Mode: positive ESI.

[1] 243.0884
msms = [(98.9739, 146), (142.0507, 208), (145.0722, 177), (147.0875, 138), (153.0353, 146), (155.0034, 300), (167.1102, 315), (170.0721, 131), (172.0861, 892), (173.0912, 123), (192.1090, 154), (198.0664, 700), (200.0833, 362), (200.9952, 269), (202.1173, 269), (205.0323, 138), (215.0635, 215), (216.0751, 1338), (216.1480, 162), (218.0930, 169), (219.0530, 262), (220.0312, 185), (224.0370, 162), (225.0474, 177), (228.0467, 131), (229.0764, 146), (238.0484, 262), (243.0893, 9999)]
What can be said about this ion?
Tentatively lumichrome, Cc1cc2nc3[nH]c(=O)[nH]c(=O)c3nc2cc1C (C12H10N4O2, [M+H]+). Elutes at 3.0 min.

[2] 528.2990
msms = [(121.0685, 485, "C5H13OS+"), (124.0388, 772, "C6H6NO2+"), (128.0708, 1023, "C6H10NO2+"), (140.0707, 862, "C7H10NO2+"), (183.1478, 485), (187.1099, 467), (208.0721, 503), (211.0647, 485, "C7H15O5S+"), (232.0293, 610, "C8H10NO5S+"), (233.1109, 467), (247.1161, 467), (255.2111, 539, "C19H27+"), (345.0013, 592), (353.1124, 718), (364.0894, 449), (380.3260, 700), (394.7615, 467), (404.4290, 629), (412.3226, 2243, "C24H46NO2S+"), (413.2239, 485), (413.3323, 1813), (414.2712, 521, "C22H40NO4S+"), (428.8839, 503), (430.3345, 1507, "C27H44NO3+ (H2O4S lost)"), (431.3408, 664), (465.0556, 449), (475.0392, 485), (476.0984, 557), (480.0663, 449), (510.2172, 682), (510.2883, 9999, "C27H44NO6S+ (H2O lost)"), (511.2809, 1777), (512.2915, 718), (512.3312, 467), (513.2369, 485), (528.2917, 610)]
What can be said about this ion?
Ion formula probably C27H46NO7S+. A better scan would help confirm this. Elutes at 3.0 min.

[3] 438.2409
msms = [(122.0348, 584, "C5H4N3O+"), (126.0963, 480), (132.0814, 1169, "C9H10N+"), (136.0713, 501, "C3H10N3O3+"), (137.0593, 793, "C8H9O2+"), (150.0547, 689, "C8H8NO2+"), (157.0952, 543), (163.1165, 522), (178.0868, 731, "C10H12NO2+"), (189.1075, 480), (194.1026, 626), (195.9872, 626), (207.1136, 3340, "C11H15N2O2+"), (208.1061, 480, "C10H14N3O2+"), (208.1222, 605), (218.8836, 480), (250.9505, 501), (284.3422, 605), (309.1147, 751, "C19H17O4+"), (313.1591, 1273, "C23H21O+"), (313.8698, 647), (314.1646, 5117), (316.9066, 751), (319.1809, 543, "C21H23N2O+"), (339.2292, 564, "C23H31O2+ (C2HN3O2 lost)"), (352.8688, 480), (358.0718, 668), (390.8130, 564), (402.1843, 543), (418.2800, 877), (420.1470, 501), (421.2025, 626), (427.2303, 522), (429.7322, 1232), (436.2231, 835), (438.2407, 9999, "C25H32N3O4+ precursor")]
Annotation?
Tentatively Dicoumaroyl Spermidine, O=C(C=Cc1ccc(O)cc1)NCCCCNCCCNC(=O)C=Cc1ccc(O)cc1 (C25H31N3O4, [M+H]+). A better scan would help confirm this. Elutes at 3.0 min.
Ranked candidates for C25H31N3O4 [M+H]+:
Dicoumaroyl Spermidine, O=C(C=Cc1ccc(O)cc1)NCCCCNCCCNC(=O)C=Cc1ccc(O)cc1, p=64%
something else, p=36%

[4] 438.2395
msms = [(130.9549, 232), (132.0864, 232), (166.0885, 487), (177.0709, 300, "C14H9+"), (188.0370, 202), (197.0839, 247), (207.1148, 2397, "C11H15N2O2+"), (208.1149, 517), (212.7516, 315), (231.9206, 225), (289.0889, 352), (292.1776, 210), (297.1413, 225), (313.1078, 240), (313.1592, 719, "C23H21O+"), (314.1229, 322), (314.1648, 3542), (315.1649, 562), (323.0557, 225), (325.1123, 202), (347.2104, 210, "C23H27N2O+ (C2H5NO3 lost)"), (348.2224, 389), (367.1360, 225), (392.1125, 210), (393.0637, 277), (393.1829, 202, "C23H25N2O4+ (C2H7N lost)"), (410.6657, 210), (412.0213, 217), (413.4792, 202), (417.1208, 210), (418.2405, 330), (421.2677, 225), (421.3704, 202), (436.2199, 389), (436.2830, 240), (438.2389, 9999, "C25H32N3O4+ precursor")]
What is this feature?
Tentatively Dicoumaroyl Spermidine, O=C(C=Cc1ccc(O)cc1)NCCCCNCCCNC(=O)C=Cc1ccc(O)cc1 (C25H31N3O4, [M+H]+). A better scan would help confirm this. Elutes at 3.0 min.
Ranked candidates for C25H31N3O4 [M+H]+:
Dicoumaroyl Spermidine, O=C(C=Cc1ccc(O)cc1)NCCCCNCCCNC(=O)C=Cc1ccc(O)cc1, p=60%
something else, p=40%

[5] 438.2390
msms = [(94.0443, 512), (95.0187, 449), (137.0582, 349), (140.0621, 349), (162.0883, 637, "C5H12N3O3+"), (165.0489, 399), (166.0854, 886, "C9H12NO2+"), (193.0941, 787), (196.0382, 374), (197.1053, 349), (207.1133, 5829, "C11H15N2O2+"), (208.1163, 1586), (213.1032, 424, "C13H13N2O+"), (219.0788, 549), (245.1590, 374), (249.0887, 424), (261.1897, 524), (264.2143, 499), (267.7310, 362), (285.1257, 424, "C16H17N2O3+"), (310.9982, 349), (313.1607, 1548, "C23H21O+"), (314.1605, 5532), (315.1678, 1423, "C18H23N2O3+"), (324.1875, 462), (342.7438, 449), (343.1694, 374), (379.6552, 349), (394.1879, 399), (411.9011, 374), (416.0205, 424), (420.9735, 349), (421.0256, 337), (424.8212, 587), (436.2205, 337), (438.2365, 9999, "C25H32N3O4+ precursor")]
Which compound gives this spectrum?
Tentatively Dicoumaroyl Spermidine, O=C(C=Cc1ccc(O)cc1)NCCCCNCCCNC(=O)C=Cc1ccc(O)cc1 (C25H31N3O4, [M+H]+). A better scan would help confirm this. Elutes at 3.1 min.
Ranked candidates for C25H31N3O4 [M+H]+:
Dicoumaroyl Spermidine, O=C(C=Cc1ccc(O)cc1)NCCCCNCCCNC(=O)C=Cc1ccc(O)cc1, p=55%
something else, p=45%

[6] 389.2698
msms = [(90.9733, 791), (121.1046, 842), (125.0989, 1276), (138.0857, 969), (157.1007, 893, "C12H13+"), (161.0987, 816), (172.1238, 816), (173.1387, 1122), (175.1107, 791, "C12H15O+"), (207.1278, 1377), (209.1350, 1428, "C16H17+"), (225.1696, 944), (243.0268, 893), (288.9303, 816), (307.0537, 842), (307.9985, 842), (317.2133, 842, "C20H29O3+ (C4H8O lost)"), (323.9509, 918), (336.2491, 1046), (339.1143, 1148), (343.2632, 816, "C23H35O2+ (CH2O2 lost)"), (352.0207, 944), (353.2485, 9999, "C24H33O2+ (2 H2O lost)"), (354.2511, 3164), (355.2539, 893), (358.0114, 969), (360.0114, 1913), (365.0874, 1479), (371.2581, 9462, "C24H35O3+ (H2O lost)"), (372.2629, 1531), (373.2565, 1377), (380.1083, 816), (386.1080, 842), (386.8871, 1122), (387.1583, 867), (389.2718, 6581, "C24H37O4+ precursor")]
Best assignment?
Ion formula probably C24H37O4+. Elutes at 3.1 min.

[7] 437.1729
msms = [(85.1046, 399), (161.1102, 515), (162.0896, 428), (168.1016, 428, "C9H14NO2+"), (180.1014, 515, "C10H14NO2+"), (189.1008, 768, "C11H13N2O+"), (192.0871, 437, "C7H14NO5+"), (193.0953, 447), (206.1029, 350, "C8H16NO5+"), (207.1139, 3945, "C11H15N2O2+"), (208.1187, 661), (224.7628, 418), (262.0641, 447), (273.0379, 389, "C14H9O6+"), (285.1784, 359), (291.0381, 369), (305.1015, 447, "C16H17O6+"), (306.0498, 1020), (313.1539, 1661, "C18H21N2O3+"), (314.1638, 6259), (315.1682, 1409), (316.0608, 408), (333.7094, 350), (346.0651, 408), (348.0814, 505), (359.4158, 379), (363.6940, 457), (366.0931, 699), (378.0997, 4343, "C21H16NO6+ (C3H9N lost)"), (379.1049, 671), (416.2548, 350), (420.1096, 699), (420.1469, 3371, "C24H22NO6+ (NH3 lost)"), (421.1530, 554), (435.0750, 369), (437.1716, 9999, "C24H25N2O6+ precursor")]
Best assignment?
Ion formula probably C24H25N2O6+. A better scan would help confirm this. Elutes at 3.2 min.

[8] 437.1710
msms = [(97.0702, 233), (132.0806, 293, "C9H10N+"), (146.0806, 288, "C6H12NO3+"), (148.0989, 239), (166.0891, 331), (168.1040, 239), (180.0976, 228), (195.1067, 315), (207.1144, 1916, "C11H15N2O2+"), (208.1195, 641), (250.0638, 217), (262.0627, 223), (278.0592, 418), (289.7986, 217), (290.0549, 233), (291.0699, 239), (293.0859, 233), (306.0503, 852), (307.0620, 299, "C18H11O5+"), (313.1608, 500, "C23H21O+"), (314.1633, 2666), (315.1636, 233), (315.1869, 635, "C22H23N2+"), (316.0644, 271), (318.0564, 217), (321.0772, 261, "C19H13O5+"), (346.0732, 754), (349.0709, 906, "C20H13O6+ (C4H12N2 lost)"), (351.0875, 255, "C20H15O6+ (C4H10N2 lost)"), (376.1116, 239), (378.0995, 4484, "C21H16NO6+ (C3H9N lost)"), (379.1013, 1069), (394.4630, 244), (420.1428, 2883, "C24H22NO6+ (NH3 lost)"), (421.1490, 668), (437.1726, 9999, "C24H25N2O6+ precursor")]
What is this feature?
Ion formula probably C24H25N2O6+. A better scan would help confirm this. Elutes at 3.2 min.

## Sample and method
Sample origin: Homo sapiens
MS platform: impact
Run details: time: day 18; material: feces; extract: ethanol-water (9:1); clinical group: healthy; method: C18 reverse phase, ESI positive, Maxis Impact HD
Data set: Malawi Legume Study
Tags: Stool, metabolomics
